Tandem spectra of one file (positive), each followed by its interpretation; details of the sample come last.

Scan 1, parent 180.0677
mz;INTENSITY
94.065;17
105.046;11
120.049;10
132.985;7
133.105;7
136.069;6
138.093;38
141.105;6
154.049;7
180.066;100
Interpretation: Low-mass fragments fit 94.065 C6H8N+. It comes off at 1.0 min.

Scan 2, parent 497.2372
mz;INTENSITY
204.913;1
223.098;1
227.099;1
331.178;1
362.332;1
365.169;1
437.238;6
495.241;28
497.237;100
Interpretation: Ion formula probably C20H42KO11+. This ion alone may not settle the call. It comes off at 1.2 min.

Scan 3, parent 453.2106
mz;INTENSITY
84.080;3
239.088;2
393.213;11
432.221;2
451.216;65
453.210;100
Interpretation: Ion formula probably C18H38KO10+. This ion alone may not settle the call. It comes off at 1.1 min.

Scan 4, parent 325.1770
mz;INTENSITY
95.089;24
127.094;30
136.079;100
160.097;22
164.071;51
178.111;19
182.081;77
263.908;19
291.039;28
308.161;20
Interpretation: Ion formula probably C16H25N2O5+. This scan alone may not settle the call. Some main peaks are unassigned, so the spectrum may be mixed. It comes off at 1.4 min.

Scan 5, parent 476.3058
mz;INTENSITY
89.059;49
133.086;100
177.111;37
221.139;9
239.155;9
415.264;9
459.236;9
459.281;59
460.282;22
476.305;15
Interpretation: Likely decaethylene glycol, OCCOCCOCCOCCOCCOCCOCCOCCOCCOCCO (C20H42O11, [M+NH4]+). It comes off at 1.0 min.
Chance of each structure for C20H42O11 [M+NH4]+: 84% decaethylene glycol, OCCOCCOCCOCCOCCOCCOCCOCCOCCOCCO | 16% none of these

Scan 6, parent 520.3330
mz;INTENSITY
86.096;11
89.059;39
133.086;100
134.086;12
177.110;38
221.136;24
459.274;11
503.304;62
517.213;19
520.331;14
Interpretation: Likely undecaethylene glycol, OCCOCCOCCOCCOCCOCCOCCOCCOCCOCCOCCO (C22H46O12, [M+NH4]+). It comes off at 1.3 min.
Chance of each structure for C22H46O12 [M+NH4]+: 85% undecaethylene glycol, OCCOCCOCCOCCOCCOCCOCCOCCOCCOCCOCCO | 15% none of these

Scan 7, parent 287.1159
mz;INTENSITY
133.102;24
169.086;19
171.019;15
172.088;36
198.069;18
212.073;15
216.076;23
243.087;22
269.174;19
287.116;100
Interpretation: Low-mass fragments fit 133.102 C10H13+. It comes off at 1.5 min.

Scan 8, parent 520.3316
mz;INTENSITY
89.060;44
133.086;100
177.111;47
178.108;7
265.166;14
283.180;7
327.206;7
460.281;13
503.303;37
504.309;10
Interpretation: Likely undecaethylene glycol, OCCOCCOCCOCCOCCOCCOCCOCCOCCOCCOCCO (C22H46O12, [M+NH4]+). Likely class: Organooxygen compounds. It comes off at 1.4 min.
Chance of each structure for C22H46O12 [M+NH4]+: 88% undecaethylene glycol, OCCOCCOCCOCCOCCOCCOCCOCCOCCOCCOCCO | 12% none of these

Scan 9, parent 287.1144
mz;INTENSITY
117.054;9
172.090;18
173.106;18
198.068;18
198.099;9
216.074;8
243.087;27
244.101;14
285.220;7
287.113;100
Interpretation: Ion formula probably C14H15N4O3+. It comes off at 1.6 min.

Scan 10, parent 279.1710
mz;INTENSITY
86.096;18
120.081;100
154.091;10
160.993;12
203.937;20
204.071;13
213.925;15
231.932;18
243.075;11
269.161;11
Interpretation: [M+H]+ of C15H22N2O3; a weak lead is H-Phe-Leu-OH, CC(C)CC(NC(=O)C(N)Cc1ccccc1)C(=O)O or something close to it. It comes off at 1.5 min.

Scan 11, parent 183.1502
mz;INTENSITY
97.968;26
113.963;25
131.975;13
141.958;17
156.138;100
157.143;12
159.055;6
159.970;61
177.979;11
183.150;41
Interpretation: Ion C10H19N2O+, likely [M+H]+ of C10H18N2O; structure open. Some main peaks are unassigned, so the spectrum may be mixed. It comes off at 1.5 min.

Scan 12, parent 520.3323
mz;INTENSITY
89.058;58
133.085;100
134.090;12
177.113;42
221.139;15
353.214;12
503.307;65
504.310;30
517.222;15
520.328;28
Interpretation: Main product ions: 503.307 C22H47O12+, 133.085 C6H13O3+. Likely undecaethylene glycol, OCCOCCOCCOCCOCCOCCOCCOCCOCCOCCOCCO (C22H46O12, [M+NH4]+). It comes off at 1.4 min.
Chance of each structure for C22H46O12 [M+NH4]+: 88% undecaethylene glycol, OCCOCCOCCOCCOCCOCCOCCOCCOCCOCCOCCO | 12% none of these

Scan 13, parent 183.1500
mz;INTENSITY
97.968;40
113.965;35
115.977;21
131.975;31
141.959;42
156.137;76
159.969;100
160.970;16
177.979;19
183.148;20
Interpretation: Ion formula C10H19N2O+; adduct and structure open. This scan alone may not settle the call. Some main peaks are unassigned, so the spectrum may be mixed. It comes off at 1.5 min.

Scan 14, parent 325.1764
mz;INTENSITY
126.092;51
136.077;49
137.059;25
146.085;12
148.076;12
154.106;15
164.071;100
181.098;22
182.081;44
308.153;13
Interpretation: Ion formula probably C16H25N2O5+. This scan alone may not settle the call. It comes off at 1.4 min.

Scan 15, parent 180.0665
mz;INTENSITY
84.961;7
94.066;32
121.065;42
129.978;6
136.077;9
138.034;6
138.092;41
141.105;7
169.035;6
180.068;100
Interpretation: Neutral losses: CO2 to 136.077, C3H2O3 to 94.066. Low-mass fragments fit 136.077 C8H10NO+, 94.066 C6H8N+. It comes off at 1.0 min.

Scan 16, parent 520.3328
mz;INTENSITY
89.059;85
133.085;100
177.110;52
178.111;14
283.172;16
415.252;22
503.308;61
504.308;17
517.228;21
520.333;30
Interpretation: Likely undecaethylene glycol, OCCOCCOCCOCCOCCOCCOCCOCCOCCOCCOCCO (C22H46O12, [M+NH4]+). Likely class: Organooxygen compounds. It comes off at 1.4 min.
Chance of each structure for C22H46O12 [M+NH4]+: 85% undecaethylene glycol, OCCOCCOCCOCCOCCOCCOCCOCCOCCOCCOCCO | 15% none of these

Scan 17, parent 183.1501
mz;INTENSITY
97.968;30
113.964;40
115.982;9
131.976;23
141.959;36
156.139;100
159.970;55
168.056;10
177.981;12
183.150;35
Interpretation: Ion C10H19N2O+, likely [M+H]+ of C10H18N2O; structure open. Some main peaks are unassigned, so the spectrum may be mixed. It comes off at 1.5 min.

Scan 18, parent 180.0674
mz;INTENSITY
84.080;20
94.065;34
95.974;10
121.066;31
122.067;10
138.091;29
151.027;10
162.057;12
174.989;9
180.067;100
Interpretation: Neutral losses: H2O to 162.057. Low-mass fragments fit 121.066 C8H9O+, 84.080 C5H10N+. It comes off at 1.0 min.

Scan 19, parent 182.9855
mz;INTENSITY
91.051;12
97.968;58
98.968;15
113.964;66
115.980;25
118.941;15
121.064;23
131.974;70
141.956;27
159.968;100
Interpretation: Likely inorganic or metal-containing ion. It comes off at 1.0 min.

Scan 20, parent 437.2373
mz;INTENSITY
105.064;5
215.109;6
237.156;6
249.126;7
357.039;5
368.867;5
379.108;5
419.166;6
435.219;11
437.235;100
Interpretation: Ion formula C18H38NaO10+; adduct and structure open. This ion alone may not settle the call. It comes off at 1.4 min.

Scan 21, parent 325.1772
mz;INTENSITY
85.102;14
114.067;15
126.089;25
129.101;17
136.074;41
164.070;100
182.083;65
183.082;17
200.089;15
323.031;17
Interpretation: Ion formula probably C16H25N2O5+. This scan alone may not settle the call. It comes off at 1.4 min.

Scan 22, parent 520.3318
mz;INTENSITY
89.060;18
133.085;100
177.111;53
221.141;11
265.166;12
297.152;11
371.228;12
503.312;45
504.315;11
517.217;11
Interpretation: Fragment formulas: 371.228 C16H35O9+, 265.166 C12H25O6+, 177.111 C8H17O4+, 133.085 C6H13O3+, 89.060 C4H9O2+. Likely undecaethylene glycol, OCCOCCOCCOCCOCCOCCOCCOCCOCCOCCOCCO (C22H46O12, [M+NH4]+). It comes off at 1.4 min.
Chance of each structure for C22H46O12 [M+NH4]+: 85% undecaethylene glycol, OCCOCCOCCOCCOCCOCCOCCOCCOCCOCCOCCO | 15% none of these

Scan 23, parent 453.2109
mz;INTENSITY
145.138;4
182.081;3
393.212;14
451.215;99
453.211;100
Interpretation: Ion formula probably C18H38KO10+. This ion alone may not settle the call. It comes off at 1.1 min.

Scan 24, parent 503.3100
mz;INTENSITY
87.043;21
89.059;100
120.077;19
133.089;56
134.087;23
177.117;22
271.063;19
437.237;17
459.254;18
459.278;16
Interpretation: Likely undecaethylene glycol, OCCOCCOCCOCCOCCOCCOCCOCCOCCOCCOCCO (C22H46O12, [M+H]+). Some main peaks are unassigned, so the spectrum may be mixed. It comes off at 1.2 min.

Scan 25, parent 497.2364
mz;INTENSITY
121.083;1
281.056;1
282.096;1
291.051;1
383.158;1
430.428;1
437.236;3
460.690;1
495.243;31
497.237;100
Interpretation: Ion formula probably C20H42KO11+. This ion alone may not settle the call. It comes off at 1.1 min.

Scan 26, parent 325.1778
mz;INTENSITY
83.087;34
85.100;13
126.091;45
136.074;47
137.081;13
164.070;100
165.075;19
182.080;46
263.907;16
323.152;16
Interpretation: Ion formula probably C16H25N2O5+. This scan alone may not settle the call. It comes off at 1.4 min.

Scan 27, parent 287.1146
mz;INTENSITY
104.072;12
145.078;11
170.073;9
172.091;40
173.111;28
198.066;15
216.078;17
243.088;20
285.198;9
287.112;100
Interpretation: Ion formula probably C14H15N4O3+. It comes off at 1.6 min.

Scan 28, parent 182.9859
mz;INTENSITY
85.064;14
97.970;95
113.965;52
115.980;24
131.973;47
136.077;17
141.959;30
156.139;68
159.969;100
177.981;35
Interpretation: Likely inorganic or metal-containing ion. It comes off at 1.4 min.

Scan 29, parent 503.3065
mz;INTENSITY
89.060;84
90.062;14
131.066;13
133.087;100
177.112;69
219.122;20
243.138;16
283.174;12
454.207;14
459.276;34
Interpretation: Likely undecaethylene glycol, OCCOCCOCCOCCOCCOCCOCCOCCOCCOCCOCCO (C22H46O12, [M+H]+). It comes off at 1.1 min.
Chance of each structure for C22H46O12 [M+H]+: 85% undecaethylene glycol, OCCOCCOCCOCCOCCOCCOCCOCCOCCOCCOCCO | 15% none of these

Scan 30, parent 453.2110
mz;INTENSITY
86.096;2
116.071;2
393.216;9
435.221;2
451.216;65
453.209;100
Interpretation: Ion formula probably C18H38KO10+. This ion alone may not settle the call. It comes off at 1.1 min.

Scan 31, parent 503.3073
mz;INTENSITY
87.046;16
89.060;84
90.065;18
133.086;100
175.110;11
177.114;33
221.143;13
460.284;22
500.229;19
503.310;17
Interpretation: Likely undecaethylene glycol, OCCOCCOCCOCCOCCOCCOCCOCCOCCOCCOCCO (C22H46O12, [M+H]+). It comes off at 1.2 min.
Chance of each structure for C22H46O12 [M+H]+: 85% undecaethylene glycol, OCCOCCOCCOCCOCCOCCOCCOCCOCCOCCOCCO | 15% none of these

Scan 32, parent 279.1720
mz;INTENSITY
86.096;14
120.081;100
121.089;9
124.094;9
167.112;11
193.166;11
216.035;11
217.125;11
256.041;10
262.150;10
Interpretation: Assigned ions: 120.081 C8H10N+, 86.096 C5H12N+. [M+H]+ of C15H22N2O3; a weak lead is H-Phe-Leu-OH, CC(C)CC(NC(=O)C(N)Cc1ccccc1)C(=O)O or something close to it. Likely class: Carboxylic acids and derivatives. It comes off at 1.2 min.
Chance of each structure for C15H22N2O3 [M+H]+: 12% H-Phe-Leu-OH, CC(C)CC(NC(=O)C(N)Cc1ccccc1)C(=O)O | 88% none of these

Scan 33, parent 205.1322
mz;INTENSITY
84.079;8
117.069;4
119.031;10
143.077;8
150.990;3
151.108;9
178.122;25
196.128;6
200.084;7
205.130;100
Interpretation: Ion formula C10H18N2NaO+; adduct and structure open. This scan alone may not settle the call. It comes off at 1.5 min.

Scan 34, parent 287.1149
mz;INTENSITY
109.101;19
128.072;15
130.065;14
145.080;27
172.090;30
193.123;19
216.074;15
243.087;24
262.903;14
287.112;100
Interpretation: Ion formula probably C14H15N4O3+. It comes off at 1.5 min.

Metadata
Species: Homo sapiens
MS platform: maXis
Run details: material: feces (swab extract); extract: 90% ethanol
Project: AMG 500 09202016
Accession: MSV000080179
